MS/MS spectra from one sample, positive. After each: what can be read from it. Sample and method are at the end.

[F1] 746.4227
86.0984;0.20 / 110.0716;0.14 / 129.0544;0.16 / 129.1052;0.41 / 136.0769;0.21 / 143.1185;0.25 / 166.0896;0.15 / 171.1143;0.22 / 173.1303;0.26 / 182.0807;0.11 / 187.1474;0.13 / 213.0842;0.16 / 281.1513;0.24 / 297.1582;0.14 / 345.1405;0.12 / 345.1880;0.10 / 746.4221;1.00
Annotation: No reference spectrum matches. Formula: undetermined. Low-mass fragments fit 171.1143 C8H15N2O2+, 136.0769 C8H10NO+, 110.0716 C5H8N3+. RT = 222 s

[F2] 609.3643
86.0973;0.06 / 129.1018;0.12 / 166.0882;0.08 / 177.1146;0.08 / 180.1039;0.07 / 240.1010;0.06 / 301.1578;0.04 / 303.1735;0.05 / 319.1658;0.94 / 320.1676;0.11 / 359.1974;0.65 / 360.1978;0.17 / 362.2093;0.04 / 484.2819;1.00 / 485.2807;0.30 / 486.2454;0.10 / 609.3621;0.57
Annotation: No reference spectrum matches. Formula: undetermined. Low-mass fragments fit 166.0882 C9H12NO2+, 86.0973 C5H12N+. RT = 270 s

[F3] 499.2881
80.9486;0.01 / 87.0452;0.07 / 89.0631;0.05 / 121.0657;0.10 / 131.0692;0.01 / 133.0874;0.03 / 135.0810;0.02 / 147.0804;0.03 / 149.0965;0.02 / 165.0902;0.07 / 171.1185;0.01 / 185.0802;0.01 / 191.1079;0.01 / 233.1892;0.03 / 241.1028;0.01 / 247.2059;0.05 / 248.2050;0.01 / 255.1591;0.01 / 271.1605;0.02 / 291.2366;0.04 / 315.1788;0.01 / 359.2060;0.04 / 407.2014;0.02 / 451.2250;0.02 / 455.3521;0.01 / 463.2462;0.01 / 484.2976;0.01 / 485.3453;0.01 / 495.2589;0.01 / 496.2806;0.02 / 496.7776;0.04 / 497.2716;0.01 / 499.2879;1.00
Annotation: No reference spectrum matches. Formula: undetermined. Low-mass fragments fit 171.1185 C13H15+, 133.0874 C6H13O3+, 121.0657 C8H9O+, 87.0452 C4H7O2+. RT = 420 s

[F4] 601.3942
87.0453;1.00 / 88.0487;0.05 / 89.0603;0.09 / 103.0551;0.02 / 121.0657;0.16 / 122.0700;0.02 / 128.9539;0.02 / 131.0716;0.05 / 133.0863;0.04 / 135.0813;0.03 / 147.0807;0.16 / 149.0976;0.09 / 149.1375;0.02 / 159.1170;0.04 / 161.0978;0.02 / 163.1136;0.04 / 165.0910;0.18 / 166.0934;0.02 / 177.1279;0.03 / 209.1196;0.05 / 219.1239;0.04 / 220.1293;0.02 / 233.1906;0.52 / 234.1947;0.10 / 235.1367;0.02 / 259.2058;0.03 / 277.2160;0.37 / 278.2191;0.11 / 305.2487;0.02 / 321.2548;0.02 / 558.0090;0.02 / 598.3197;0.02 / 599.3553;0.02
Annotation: Tentatively CCCCCCCCc1ccc(OCCOCCOCCOCCOCCOCCOCCOCCOC(C)=O)cc1 (C32H56O10, [M+H]+). Estimated probability 0.61. RT = 430 s.
Fragment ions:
87.0453: C4H7O2+
89.0603: C4H9O2+
121.0657: C8H9O+
131.0716: C6H11O3+
133.0863: C6H13O3+
147.0807: C10H11O+
149.0976: C10H13O+
209.1196: C12H17O3+
219.1239: C10H19O5+
233.1906: C16H25O+
Candidates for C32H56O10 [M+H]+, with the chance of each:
CCCCCCCCc1ccc(OCCOCCOCCOCCOCCOCCOCCOCCOC(C)=O)cc1, p=61%
CCCCCCCCc1ccc(OCCOCCOCCOCCOCCOCCOCCOCCC(=O)OC)cc1, p=3%
something else, p=36%

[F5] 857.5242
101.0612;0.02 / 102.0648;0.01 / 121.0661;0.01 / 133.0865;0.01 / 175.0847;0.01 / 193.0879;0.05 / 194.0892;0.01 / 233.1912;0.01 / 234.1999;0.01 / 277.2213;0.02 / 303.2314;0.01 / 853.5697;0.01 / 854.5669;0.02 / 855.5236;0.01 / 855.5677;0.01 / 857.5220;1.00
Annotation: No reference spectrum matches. Formula: undetermined. Low-mass fragments fit 121.0661 C8H9O+, 101.0612 C5H9O2+. RT = 438 s

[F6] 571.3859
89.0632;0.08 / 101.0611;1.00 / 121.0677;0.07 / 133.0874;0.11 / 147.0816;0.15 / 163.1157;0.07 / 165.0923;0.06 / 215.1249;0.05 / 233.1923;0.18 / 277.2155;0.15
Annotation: Best ion formula, uncertain: C31H55O9+. This ion alone may not settle the call. Estimated probability 0.89. RT = 448 s.
Fragment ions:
101.0611: C5H9O2+
147.0816: C10H11O+
165.0923: C10H13O2+
233.1923: C16H25O+

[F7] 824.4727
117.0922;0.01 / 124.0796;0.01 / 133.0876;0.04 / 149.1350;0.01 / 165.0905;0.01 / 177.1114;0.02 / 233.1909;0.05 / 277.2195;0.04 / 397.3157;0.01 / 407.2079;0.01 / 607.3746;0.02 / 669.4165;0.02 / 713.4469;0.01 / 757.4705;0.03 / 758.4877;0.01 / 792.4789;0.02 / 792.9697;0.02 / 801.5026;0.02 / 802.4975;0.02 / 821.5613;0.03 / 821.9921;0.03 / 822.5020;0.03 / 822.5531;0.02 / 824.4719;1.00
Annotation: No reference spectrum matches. Formula: undetermined. Low-mass fragments fit 133.0876 C6H13O3+, 117.0922 C6H13O2+. RT = 526 s

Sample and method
Organism: Homo sapiens
Acquired on: maXis
Preparation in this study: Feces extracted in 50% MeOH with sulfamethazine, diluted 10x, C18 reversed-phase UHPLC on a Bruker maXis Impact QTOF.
Study design: Fecal samples from people with HIV who use opioids and methamphetamine were profiled by untargeted metabolomics. Each sample was run with and without a buffer, alongside blanks and standard mixes. The design mainly compares the two preparations.
Run details: clinical group: HIV infection with opioid and methamphetamine addiction; extract: 50% methanol; treatment: with buffer; material: feces; method: C18 RP-UHPLC, Bruker maXis Impact
Project: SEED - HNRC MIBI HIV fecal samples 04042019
Tags: CMI, SEED, HIV, fecal, Human
Accession: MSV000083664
